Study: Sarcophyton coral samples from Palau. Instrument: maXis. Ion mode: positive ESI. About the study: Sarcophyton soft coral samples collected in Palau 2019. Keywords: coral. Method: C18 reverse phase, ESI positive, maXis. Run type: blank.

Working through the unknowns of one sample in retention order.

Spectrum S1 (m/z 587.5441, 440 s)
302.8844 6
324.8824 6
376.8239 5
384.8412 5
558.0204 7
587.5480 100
Likely inorganic or metal-containing ion. Confidence 0.65.

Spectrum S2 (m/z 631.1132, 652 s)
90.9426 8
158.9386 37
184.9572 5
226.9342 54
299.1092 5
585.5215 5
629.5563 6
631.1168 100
Likely inorganic or metal-containing ion. Confidence 0.80.

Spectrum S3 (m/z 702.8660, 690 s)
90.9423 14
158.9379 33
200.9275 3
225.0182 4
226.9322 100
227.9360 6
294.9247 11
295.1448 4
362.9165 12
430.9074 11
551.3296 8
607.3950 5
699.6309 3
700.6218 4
Ranked ion formulas (unconfirmed): C14H15BrCl2N2NaO20+ 0.67. Top candidate: [M+Na]+ of C14H15BrCl2N2O20.

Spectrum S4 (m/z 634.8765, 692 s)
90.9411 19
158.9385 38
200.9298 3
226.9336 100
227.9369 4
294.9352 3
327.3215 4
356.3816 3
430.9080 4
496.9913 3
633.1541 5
Likely inorganic or metal-containing ion. Confidence 0.80.

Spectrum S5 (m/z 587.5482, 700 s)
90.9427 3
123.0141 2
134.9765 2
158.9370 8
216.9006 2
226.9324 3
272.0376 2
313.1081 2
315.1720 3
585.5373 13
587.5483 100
Likely inorganic or metal-containing ion. Confidence 0.65.
